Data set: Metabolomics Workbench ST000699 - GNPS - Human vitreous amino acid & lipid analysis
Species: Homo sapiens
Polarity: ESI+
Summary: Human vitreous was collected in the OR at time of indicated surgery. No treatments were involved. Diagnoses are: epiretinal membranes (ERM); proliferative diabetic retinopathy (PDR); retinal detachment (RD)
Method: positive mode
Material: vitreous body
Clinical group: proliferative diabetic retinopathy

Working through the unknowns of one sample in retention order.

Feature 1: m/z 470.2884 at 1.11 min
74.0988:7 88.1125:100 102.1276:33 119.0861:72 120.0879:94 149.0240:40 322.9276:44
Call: Fragments with one fitting formula: 119.0861 C9H11+, 102.1276 C6H16N+, 88.1125 C5H14N+.

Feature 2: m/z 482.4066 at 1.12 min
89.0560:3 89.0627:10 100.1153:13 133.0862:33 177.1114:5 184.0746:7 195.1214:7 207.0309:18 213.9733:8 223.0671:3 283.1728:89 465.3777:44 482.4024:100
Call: Composition C25H56NO7+; not identified further. A better scan would help confirm this.

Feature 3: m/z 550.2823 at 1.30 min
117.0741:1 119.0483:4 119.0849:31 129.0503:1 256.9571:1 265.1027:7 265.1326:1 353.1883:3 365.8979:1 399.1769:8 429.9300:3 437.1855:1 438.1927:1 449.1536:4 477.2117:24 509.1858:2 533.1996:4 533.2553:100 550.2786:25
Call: Ion formula probably C32H40NO7+.
Annotated peaks: 119.0483 C8H7O+; 119.0849 C9H11+; 265.1027 C21H13+; 477.2117 C28H31NO6+•; 533.2553 C32H37O7+ loss of NH3; 550.2786 C32H40NO7+ (precursor)

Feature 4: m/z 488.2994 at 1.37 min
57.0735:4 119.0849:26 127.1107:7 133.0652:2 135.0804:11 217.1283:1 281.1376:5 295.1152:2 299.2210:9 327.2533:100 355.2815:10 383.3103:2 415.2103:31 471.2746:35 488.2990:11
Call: Neutral losses: NH3 to 471.2746.

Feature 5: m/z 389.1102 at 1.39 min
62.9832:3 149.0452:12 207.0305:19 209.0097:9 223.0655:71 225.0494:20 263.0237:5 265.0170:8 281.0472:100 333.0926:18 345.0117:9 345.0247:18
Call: Reads as siloxane background ion.

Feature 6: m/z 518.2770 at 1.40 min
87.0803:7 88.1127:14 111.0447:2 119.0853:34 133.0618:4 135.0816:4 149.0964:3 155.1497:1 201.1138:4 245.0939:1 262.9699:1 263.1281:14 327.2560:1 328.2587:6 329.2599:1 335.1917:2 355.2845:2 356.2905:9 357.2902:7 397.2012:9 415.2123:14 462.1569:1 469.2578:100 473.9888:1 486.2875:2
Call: Fragments with one fitting formula: 119.0853 C9H11+, 88.1127 C5H14N+.

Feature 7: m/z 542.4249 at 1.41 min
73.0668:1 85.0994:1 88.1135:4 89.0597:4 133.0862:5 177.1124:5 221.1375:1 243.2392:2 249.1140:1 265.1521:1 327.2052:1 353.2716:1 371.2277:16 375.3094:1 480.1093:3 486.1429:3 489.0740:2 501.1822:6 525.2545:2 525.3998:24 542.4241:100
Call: Ion formula probably C27H60NO9+.
Annotated peaks: 89.0597 C4H9O2+; 133.0862 C6H13O3+; 177.1124 C8H17O4+; 221.1375 C10H21O5+; 371.2277 C16H35O9+; 525.3998 C27H57O9+ loss of NH3; 542.4241 C27H60NO9+ (precursor)
Candidates for C27H56O9 [M+NH4]+, with the chance of each: CCCCCCCCCCCOCCOCCOCCOCCOCCOCCOCCOCCO: 20%; CCCCCCCCCC(C)OCCOCCOCCOCCOCCOCCOCCOCCO (in silico): 6%; other: 74%

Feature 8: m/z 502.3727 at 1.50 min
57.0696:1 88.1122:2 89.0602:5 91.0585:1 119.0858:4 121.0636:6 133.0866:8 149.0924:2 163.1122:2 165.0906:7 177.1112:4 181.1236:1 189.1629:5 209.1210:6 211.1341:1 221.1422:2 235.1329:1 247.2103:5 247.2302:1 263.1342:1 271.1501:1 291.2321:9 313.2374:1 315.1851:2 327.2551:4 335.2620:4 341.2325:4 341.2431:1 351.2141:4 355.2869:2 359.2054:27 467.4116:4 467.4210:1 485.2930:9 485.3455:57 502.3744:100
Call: C27H52NO7+; most likely C27H48O7 as [M+NH4]+. No structure assigned. Likely class: Benzene and substituted derivatives.
Annotated peaks: 119.0858 C9H11+; 165.0906 C10H13O2+; 189.1629 C14H21+; 209.1210 C15H15N+•; 327.2551 C19H35O4+; 341.2325 C19H33O5+; 359.2054 C18H31O7+; 485.3455 C27H49O7+ loss of NH3; 502.3744 C27H52NO7+ (precursor)
Candidates for C27H48O7 [M+NH4]+, with the chance of each: CCCCCCC(C)(C)c1ccc(OCCOCCOCCOCCOCCOCCO)cc1: 13%; CCCCCCCCCc1ccc(OCCOCCOCCOCCOCCOCCO)cc1: 12%; other: 75%

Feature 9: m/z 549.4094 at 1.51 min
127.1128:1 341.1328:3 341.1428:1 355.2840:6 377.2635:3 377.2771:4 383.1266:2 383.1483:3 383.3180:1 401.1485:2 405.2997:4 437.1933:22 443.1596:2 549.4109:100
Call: Ion formula probably C31H58NaO6+. A better scan would help confirm this.

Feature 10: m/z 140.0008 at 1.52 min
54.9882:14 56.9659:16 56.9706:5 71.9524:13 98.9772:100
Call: Reads as inorganic or metal-containing ion.

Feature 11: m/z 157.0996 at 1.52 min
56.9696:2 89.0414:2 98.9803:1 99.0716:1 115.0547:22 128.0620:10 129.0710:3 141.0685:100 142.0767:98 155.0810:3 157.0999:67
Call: Composition C12H13+; not identified further.
Annotated peaks: 115.0547 C9H7+ loss of C3H6; 128.0620 C10H8+•; 142.0767 C11H10+•; 157.0999 C12H13+ (precursor)

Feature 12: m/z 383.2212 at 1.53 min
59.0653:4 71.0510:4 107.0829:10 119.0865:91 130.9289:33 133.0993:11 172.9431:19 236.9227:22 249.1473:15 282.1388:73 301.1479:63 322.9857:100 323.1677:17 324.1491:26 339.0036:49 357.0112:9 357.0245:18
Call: Neutral losses: C3H9N to 324.1491. Fragments with one fitting formula: 119.0865 C9H11+.

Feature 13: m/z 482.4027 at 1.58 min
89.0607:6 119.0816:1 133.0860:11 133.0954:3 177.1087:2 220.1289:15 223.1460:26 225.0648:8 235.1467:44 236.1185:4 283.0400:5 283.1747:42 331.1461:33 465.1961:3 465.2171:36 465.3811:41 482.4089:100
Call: Ion formula probably C25H56NO7+.

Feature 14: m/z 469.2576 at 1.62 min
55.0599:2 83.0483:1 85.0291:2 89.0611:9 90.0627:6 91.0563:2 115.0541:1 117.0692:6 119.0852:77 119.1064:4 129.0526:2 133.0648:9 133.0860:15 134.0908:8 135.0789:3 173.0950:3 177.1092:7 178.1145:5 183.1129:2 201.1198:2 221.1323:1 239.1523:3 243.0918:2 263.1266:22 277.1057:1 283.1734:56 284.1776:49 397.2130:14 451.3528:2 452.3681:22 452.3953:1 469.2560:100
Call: Ion formula probably C28H37O6+. Another ion of the same compound would help confirm this.
Annotated peaks: 117.0692 C9H9+; 119.0852 C9H11+; 119.1064 C6H15O2+; 133.0648 C9H9O+; 263.1266 C15H19O4+; 284.1776 C19H24O2+•; 469.2560 C28H37O6+ (precursor)

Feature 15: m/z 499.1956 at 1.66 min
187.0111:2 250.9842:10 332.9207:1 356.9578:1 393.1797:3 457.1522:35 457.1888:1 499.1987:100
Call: Ion formula probably C22H38NaO7P2+. Another ion of the same compound would help confirm this.
Annotated peaks: 250.9842 C5H10NaO6P2+; 457.1522 C19H32NaO7P2+ loss of C3H6; 499.1987 C22H38NaO7P2+ (precursor)

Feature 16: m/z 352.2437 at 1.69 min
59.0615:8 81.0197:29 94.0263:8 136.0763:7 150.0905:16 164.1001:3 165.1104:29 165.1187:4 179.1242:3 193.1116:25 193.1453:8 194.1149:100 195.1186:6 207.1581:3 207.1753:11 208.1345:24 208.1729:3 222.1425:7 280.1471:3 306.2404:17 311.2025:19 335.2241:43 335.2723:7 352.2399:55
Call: Neutral losses: CH2O2 to 306.2404. Fragments with one fitting formula: 136.0763 C8H10NO+, 59.0615 C2H7N2+.
